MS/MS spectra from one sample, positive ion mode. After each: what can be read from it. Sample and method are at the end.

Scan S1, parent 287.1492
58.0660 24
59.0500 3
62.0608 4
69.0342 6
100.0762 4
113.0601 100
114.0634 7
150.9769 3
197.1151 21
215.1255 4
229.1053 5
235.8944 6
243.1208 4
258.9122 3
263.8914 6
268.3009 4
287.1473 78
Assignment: Low-mass fragments fit 69.0342 C4H5O+, 58.0660 C3H8N+. Elutes at 11.7 min.

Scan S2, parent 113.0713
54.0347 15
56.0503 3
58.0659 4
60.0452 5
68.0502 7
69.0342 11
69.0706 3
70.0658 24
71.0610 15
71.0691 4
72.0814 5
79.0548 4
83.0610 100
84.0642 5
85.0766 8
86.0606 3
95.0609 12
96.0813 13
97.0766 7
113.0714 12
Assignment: C5H9N2O+; most likely C5H8N2O as [M+H]+. No structure assigned. Elutes at 11.7 min.

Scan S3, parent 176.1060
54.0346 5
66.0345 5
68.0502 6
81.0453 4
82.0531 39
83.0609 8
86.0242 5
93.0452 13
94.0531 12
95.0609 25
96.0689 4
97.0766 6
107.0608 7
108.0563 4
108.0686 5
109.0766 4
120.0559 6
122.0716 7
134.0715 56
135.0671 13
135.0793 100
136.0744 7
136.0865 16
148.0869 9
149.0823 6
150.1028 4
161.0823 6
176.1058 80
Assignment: Low-mass fragments fit 148.0869 C8H10N3+, 134.0715 C7H8N3+, 107.0608 C6H7N2+, 68.0502 C4H6N+. Elutes at 11.8 min.

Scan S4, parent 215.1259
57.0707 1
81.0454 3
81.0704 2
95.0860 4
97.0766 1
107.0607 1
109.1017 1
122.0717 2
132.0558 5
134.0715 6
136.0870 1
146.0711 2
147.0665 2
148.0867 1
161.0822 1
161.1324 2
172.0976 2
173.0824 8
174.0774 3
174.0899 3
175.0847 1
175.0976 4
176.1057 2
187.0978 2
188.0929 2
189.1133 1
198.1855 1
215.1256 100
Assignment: Low-mass fragments fit 148.0867 C8H10N3+, 136.0870 C7H10N3+, 134.0715 C7H8N3+, 107.0607 C6H7N2+, 81.0454 C4H5N2+. Elutes at 11.8 min.

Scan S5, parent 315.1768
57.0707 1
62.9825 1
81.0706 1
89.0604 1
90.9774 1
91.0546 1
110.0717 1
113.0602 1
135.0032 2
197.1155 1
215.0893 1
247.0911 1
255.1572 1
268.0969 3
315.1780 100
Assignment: Neutral losses: C2H4O2 to 255.1572. Low-mass fragments fit 91.0546 C7H7+, 89.0604 C4H9O2+, 81.0706 C6H9+, 57.0707 C4H9+. Elutes at 11.8 min.

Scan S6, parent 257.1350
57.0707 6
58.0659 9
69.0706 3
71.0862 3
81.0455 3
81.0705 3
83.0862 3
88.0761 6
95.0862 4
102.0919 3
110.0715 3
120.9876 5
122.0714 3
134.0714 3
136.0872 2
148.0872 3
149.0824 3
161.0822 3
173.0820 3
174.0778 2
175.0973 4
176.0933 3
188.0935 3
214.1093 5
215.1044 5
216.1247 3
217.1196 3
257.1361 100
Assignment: Low-mass fragments fit 122.0714 C6H8N3+, 95.0862 C7H11+, 88.0761 C4H10NO+, 58.0659 C3H8N+, 57.0707 C4H9+. Elutes at 11.8 min.

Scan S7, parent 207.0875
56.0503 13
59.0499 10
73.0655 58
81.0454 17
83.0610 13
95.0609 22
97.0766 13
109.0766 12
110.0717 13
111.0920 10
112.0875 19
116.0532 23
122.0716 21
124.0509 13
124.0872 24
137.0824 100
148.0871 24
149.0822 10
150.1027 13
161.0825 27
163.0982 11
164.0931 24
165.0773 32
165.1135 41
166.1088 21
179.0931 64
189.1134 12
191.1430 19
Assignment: Tentative composition C9H11N4O2+. Elutes at 11.8 min.

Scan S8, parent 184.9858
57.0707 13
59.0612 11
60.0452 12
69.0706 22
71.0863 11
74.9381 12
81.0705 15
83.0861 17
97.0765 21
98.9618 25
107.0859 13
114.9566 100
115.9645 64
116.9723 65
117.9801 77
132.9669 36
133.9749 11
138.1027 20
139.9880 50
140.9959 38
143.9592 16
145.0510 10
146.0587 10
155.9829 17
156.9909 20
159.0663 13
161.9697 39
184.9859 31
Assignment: Reads as inorganic or metal-containing ion. Elutes at 11.9 min.

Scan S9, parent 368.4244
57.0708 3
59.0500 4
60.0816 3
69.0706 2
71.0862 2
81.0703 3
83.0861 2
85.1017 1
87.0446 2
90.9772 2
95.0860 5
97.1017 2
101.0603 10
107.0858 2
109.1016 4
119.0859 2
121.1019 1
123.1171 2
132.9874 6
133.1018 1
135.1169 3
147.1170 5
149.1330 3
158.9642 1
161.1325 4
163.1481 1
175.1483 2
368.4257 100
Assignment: Low-mass fragments fit 161.1325 C12H17+, 147.1170 C11H15+, 109.1016 C8H13+, 101.0603 C5H9O2+, 95.0860 C7H11+. Elutes at 11.9 min.

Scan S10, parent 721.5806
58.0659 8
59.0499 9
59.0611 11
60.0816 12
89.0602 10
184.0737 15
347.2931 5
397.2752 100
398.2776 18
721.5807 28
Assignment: Low-mass fragments fit 89.0602 C4H9O2+, 60.0816 C3H10N+, 59.0611 C2H7N2+, 59.0499 C3H7O+, 58.0659 C3H8N+. Elutes at 11.9 min.

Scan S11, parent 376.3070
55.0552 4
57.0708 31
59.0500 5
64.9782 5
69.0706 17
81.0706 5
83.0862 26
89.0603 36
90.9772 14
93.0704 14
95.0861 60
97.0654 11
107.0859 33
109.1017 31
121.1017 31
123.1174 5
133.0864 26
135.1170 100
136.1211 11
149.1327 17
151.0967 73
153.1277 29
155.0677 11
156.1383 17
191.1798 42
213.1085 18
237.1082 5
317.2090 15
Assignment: C20H42NO5+; most likely C20H38O5 as [M+NH4]+. No structure assigned. Elutes at 11.9 min.

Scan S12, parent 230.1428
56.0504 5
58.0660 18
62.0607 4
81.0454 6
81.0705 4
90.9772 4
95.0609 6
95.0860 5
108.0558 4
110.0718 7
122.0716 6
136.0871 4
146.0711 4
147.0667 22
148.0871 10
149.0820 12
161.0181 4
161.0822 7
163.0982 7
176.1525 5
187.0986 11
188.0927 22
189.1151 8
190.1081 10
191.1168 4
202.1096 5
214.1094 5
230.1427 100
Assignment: Low-mass fragments fit 95.0860 C7H11+, 95.0609 C5H7N2+, 81.0454 C4H5N2+, 58.0660 C3H8N+, 56.0504 C3H6N+. Elutes at 11.9 min.

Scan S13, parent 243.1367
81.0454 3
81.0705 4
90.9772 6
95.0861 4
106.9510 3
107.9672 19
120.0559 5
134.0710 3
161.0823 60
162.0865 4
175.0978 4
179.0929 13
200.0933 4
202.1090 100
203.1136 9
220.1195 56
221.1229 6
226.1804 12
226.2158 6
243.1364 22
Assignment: Tentative composition C12H15N6+. This ion alone may not settle the call. Elutes at 11.9 min.

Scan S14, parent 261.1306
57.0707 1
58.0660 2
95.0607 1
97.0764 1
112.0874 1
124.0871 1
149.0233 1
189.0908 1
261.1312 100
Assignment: Tentative composition C10H22NaO6+. This ion alone may not settle the call. Elutes at 11.9 min.

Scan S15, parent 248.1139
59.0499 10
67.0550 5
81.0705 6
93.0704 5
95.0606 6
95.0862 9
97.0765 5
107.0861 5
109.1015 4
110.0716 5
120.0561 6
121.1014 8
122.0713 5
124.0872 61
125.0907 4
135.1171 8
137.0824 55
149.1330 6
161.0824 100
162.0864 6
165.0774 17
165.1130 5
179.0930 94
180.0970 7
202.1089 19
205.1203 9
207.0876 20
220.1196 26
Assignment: Tentative composition C11H14N5O2+. Elutes at 12.0 min.

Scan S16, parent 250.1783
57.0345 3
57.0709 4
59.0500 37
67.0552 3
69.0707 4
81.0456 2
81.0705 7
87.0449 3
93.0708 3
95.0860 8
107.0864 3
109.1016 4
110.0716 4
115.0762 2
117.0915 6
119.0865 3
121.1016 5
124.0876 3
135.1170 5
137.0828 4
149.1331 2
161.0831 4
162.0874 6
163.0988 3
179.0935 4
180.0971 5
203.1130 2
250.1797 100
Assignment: Low-mass fragments fit 109.1016 C8H13+, 95.0860 C7H11+, 81.0705 C6H9+, 59.0500 C3H7O+, 57.0709 C4H9+. Elutes at 12.0 min.

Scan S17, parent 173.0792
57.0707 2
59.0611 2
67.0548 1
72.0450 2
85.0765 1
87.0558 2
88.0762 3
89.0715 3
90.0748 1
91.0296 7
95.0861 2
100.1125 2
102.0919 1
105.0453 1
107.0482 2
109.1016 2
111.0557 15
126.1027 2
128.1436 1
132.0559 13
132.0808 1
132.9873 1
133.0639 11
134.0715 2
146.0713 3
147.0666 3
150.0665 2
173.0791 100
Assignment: Low-mass fragments fit 134.0715 C7H8N3+, 111.0557 C5H7N2O+, 91.0296 C5H3N2+, 57.0707 C4H9+. Elutes at 12.0 min.

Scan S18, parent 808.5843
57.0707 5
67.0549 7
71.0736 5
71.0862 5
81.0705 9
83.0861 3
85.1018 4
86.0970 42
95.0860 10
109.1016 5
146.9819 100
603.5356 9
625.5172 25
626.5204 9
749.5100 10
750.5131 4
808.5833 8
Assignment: Assigned ions: 749.5100 C41H75NaO8P+, 146.9819 C2H5NaO4P+, 95.0860 C7H11+, 86.0970 C5H12N+, 81.0705 C6H9+, 67.0549 C5H7+. Tentative composition C44H84NNaO8P+. Elutes at 12.0 min.

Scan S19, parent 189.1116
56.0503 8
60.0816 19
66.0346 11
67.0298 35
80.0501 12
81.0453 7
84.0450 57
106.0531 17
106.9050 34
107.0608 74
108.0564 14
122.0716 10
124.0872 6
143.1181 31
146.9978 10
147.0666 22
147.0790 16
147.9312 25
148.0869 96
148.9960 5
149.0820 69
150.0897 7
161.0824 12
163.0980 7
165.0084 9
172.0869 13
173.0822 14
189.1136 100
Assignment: Tentative composition C10H13N4+. Elutes at 12.0 min.

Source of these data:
Acquired on: Q Exactive
Run type: blank
Method: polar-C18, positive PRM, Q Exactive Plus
Study: Massive UTEP BB Pos PRM 04192019
